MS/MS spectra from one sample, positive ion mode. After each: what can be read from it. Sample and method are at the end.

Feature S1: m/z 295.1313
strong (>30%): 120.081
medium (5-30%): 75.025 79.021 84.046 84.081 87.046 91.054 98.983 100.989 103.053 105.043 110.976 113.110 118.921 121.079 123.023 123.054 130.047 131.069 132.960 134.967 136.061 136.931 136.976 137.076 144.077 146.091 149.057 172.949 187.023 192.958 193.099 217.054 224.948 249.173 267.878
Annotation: Best ion formula, uncertain: C14H19N2O5+. Likely class: Carboxylic acids and derivatives. (p = 0.61). Retention 1.3 min.
Peak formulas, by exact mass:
m/z 193.099 C10H13N2O2+
m/z 149.057 C4H9N2O4+
m/z 136.061 C4H10NO4+
m/z 131.069 C6H11O3+
m/z 123.054 C6H7N2O+
m/z 120.081 C8H10N+
m/z 103.053 C8H7+
m/z 100.989 C3HO4+
m/z 91.054 C7H7+
m/z 84.081 C5H10N+
m/z 84.046 C4H6NO+

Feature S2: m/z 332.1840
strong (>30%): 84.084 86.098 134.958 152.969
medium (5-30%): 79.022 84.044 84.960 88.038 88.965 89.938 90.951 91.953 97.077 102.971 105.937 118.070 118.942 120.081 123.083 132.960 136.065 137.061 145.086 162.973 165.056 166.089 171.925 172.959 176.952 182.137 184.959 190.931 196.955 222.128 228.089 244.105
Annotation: Small ions: 97.077 C5H9N2+, 88.038 C3H6NO2+, 86.098 C5H12N+. Possible markers: 86.098 (leucine or isoleucine immonium). No formula scored well. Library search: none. Retention 1.4 min.

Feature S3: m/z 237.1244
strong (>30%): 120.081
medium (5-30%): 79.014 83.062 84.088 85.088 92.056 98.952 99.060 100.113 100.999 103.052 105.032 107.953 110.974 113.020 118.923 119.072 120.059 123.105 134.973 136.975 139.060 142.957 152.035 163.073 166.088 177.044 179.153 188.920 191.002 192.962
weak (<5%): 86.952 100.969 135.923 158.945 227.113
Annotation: C12H17N2O3+; most likely C12H16N2O3 as [M+H]+. No structure assigned. A better scan would help confirm this. (p = 0.84). Retention 1.4 min.
Peak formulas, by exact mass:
m/z 166.088 C9H12NO2+ loss of C3H5NO
m/z 152.035 C7H6NO3+ loss of C5H11N
m/z 120.081 C8H10N+
m/z 119.072 C5H11O3+
m/z 105.032 C7H5O+
m/z 103.052 C3H7N2O2+
m/z 100.999 C2HN2O3+
m/z 100.113 C6H14N+
m/z 83.062 C4H7N2+

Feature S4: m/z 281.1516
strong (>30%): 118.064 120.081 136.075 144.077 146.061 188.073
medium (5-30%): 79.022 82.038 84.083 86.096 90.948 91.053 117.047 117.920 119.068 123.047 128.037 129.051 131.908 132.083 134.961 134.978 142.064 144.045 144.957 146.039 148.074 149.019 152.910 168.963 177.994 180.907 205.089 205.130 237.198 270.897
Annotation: Small ions: 86.096 C5H12N+. No formula scored well. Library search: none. Retention 1.4 min.

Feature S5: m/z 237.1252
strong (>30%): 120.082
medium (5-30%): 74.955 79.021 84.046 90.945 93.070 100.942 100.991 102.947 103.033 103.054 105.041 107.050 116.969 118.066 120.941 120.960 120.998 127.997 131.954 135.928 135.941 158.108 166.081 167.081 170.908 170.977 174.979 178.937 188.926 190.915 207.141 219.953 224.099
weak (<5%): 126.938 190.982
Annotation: C12H17N2O3+; most likely C12H16N2O3 as [M+H]+. No structure assigned. (p = 0.83). Retention 1.4 min.
Peak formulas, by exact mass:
m/z 167.081 C8H11N2O2+ loss of C4H6O
m/z 120.082 C8H10N+
m/z 118.066 C8H8N+
m/z 107.050 C7H7O+
m/z 103.054 C8H7+
m/z 93.070 C7H9+
m/z 84.046 C4H6NO+
Possible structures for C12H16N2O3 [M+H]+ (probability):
2-(ethylcarbamoylamino)-3-phenylpropanoic acid, CCNC(=O)NC(Cc1ccccc1)C(=O)O (14%)
beta-Ala-Phe, NCCC(=O)NC(Cc1ccccc1)C(=O)O (10%)
Ala-phe, CC(N)C(=O)NC(Cc1ccccc1)C(=O)O (4%)
not listed (72%)

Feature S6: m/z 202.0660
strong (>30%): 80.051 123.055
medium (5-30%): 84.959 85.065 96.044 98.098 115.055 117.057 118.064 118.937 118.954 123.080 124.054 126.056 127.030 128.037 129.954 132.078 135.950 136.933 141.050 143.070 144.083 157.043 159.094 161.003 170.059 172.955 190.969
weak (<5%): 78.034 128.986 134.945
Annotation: Small ions: 98.098 C6H12N+, 80.051 C5H6N+. No formula scored well. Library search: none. Retention 1.4 min.

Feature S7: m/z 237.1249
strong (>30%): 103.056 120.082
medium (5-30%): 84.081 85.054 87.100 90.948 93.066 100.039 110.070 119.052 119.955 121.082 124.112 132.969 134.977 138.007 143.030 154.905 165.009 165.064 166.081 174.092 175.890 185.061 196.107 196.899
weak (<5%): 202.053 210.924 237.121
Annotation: C12H17N2O3+; most likely C12H16N2O3 as [M+H]+. No structure assigned. Likely class: Carboxylic acids and derivatives. (p = 0.86). Retention 1.4 min.
Peak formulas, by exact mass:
m/z 237.121 C12H17N2O3+ (precursor)
m/z 174.092 C11H12NO+ loss of CH5NO2
m/z 124.112 C8H14N+
m/z 120.082 C8H10N+
m/z 103.056 C8H7+
m/z 100.039 C4H6NO2+
m/z 93.066 C2H9N2O2+
m/z 84.081 C5H10N+

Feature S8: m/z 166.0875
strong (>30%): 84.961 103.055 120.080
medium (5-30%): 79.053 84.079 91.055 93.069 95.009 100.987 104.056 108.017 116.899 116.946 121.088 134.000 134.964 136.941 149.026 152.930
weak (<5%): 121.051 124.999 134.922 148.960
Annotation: C9H12NO2+; most likely C9H11NO2 as [M+H]+. No structure assigned. A better scan would help confirm this. (p = 0.86). Retention 1.5 min.
Peak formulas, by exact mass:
m/z 120.080 C8H10N+ loss of CH2O2
m/z 103.055 C8H7+ loss of CH5NO2
m/z 93.069 C7H9+ loss of C2H3NO2
m/z 91.055 C7H7+ loss of C2H5NO2
m/z 79.053 C6H7+ loss of C3H5NO2
Possible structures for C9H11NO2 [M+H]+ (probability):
Phenylalanine, NC(Cc1ccccc1)C(=O)O (20%)
not listed (80%)

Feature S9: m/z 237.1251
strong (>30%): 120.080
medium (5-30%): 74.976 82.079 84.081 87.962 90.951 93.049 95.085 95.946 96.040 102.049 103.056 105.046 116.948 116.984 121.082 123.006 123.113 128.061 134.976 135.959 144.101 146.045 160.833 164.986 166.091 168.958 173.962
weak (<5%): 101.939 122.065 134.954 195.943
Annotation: C12H17N2O3+; most likely C12H16N2O3 as [M+H]+. No structure assigned. Likely class: Carboxylic acids and derivatives. (p = 0.71). Retention 1.5 min.
Peak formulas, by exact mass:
m/z 144.101 C7H14NO2+ loss of C5H3NO
m/z 120.080 C8H10N+
m/z 105.046 C6H5N2+
m/z 103.056 C8H7+
m/z 95.085 C7H11+
m/z 84.081 C5H10N+
Possible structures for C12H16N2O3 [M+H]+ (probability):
beta-Ala-Phe, NCCC(=O)NC(Cc1ccccc1)C(=O)O (14%)
Ala-phe, CC(N)C(=O)NC(Cc1ccccc1)C(=O)O (6%)
not listed (80%)

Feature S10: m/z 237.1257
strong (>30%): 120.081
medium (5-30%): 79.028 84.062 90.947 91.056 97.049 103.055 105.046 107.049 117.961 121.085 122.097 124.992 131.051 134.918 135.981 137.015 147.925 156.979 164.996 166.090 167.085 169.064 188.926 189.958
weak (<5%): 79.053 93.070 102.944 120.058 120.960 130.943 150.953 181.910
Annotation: C12H17N2O3+; most likely C12H16N2O3 as [M+H]+. No structure assigned. Likely class: Carboxylic acids and derivatives. (p = 0.85). Retention 1.5 min.
Peak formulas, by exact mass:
m/z 131.051 C9H7O+
m/z 122.097 C8H12N+
m/z 120.081 C8H10N+
m/z 107.049 C7H7O+
m/z 105.046 C6H5N2+
m/z 103.055 C8H7+
m/z 93.070 C7H9+
m/z 91.056 C7H7+
m/z 79.053 C6H7+
m/z 79.028 C4H3N2+
Possible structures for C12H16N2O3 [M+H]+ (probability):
2-(ethylcarbamoylamino)-3-phenylpropanoic acid, CCNC(=O)NC(Cc1ccccc1)C(=O)O (10%)
beta-Ala-Phe, NCCC(=O)NC(Cc1ccccc1)C(=O)O (9%)
not listed (81%)

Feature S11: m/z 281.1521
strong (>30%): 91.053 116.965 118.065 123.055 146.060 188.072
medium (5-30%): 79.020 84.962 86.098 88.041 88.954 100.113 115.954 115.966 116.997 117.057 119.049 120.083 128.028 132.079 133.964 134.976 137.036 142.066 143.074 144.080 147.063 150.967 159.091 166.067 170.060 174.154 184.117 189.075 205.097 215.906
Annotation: Small ions: 100.113 C6H14N+, 88.041 C3H6NO2+, 86.098 C5H12N+. No formula scored well. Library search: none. Retention 1.5 min.

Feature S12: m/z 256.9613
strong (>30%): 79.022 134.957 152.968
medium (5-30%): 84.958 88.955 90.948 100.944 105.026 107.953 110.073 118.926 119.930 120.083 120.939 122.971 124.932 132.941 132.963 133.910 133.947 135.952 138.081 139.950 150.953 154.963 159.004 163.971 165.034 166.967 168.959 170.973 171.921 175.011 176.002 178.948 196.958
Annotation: Likely inorganic or metal-containing ion. (p = 0.80). Retention 1.5 min.

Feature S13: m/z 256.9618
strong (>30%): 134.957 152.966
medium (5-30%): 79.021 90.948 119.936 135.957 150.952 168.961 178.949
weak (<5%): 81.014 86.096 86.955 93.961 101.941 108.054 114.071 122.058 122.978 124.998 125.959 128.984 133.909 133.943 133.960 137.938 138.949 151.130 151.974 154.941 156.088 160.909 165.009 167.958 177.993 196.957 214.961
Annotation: Likely inorganic or metal-containing ion. (p = 0.80). Retention 1.5 min.

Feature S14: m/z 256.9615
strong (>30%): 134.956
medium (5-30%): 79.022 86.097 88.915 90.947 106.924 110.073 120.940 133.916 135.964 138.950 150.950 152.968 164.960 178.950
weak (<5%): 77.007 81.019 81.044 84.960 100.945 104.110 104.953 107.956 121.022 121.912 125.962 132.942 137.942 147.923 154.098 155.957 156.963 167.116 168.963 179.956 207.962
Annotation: Likely inorganic or metal-containing ion. (p = 0.80). Retention 1.6 min.

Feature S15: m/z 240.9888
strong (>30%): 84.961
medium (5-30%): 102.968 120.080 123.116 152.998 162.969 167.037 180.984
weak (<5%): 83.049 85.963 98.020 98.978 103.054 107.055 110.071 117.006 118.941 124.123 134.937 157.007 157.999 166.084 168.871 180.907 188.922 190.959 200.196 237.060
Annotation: Likely inorganic or metal-containing ion. (p = 0.80). Retention 1.6 min.

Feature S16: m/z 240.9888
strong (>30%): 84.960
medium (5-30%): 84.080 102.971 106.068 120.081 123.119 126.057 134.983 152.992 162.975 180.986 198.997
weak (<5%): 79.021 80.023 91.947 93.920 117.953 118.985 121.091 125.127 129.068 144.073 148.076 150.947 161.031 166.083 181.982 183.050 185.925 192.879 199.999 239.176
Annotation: Likely inorganic or metal-containing ion. (p = 0.80). Retention 1.6 min.

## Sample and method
Species: Mus musculus
Mass spectrometer: maXis
Material: footpad tissue
Dataset: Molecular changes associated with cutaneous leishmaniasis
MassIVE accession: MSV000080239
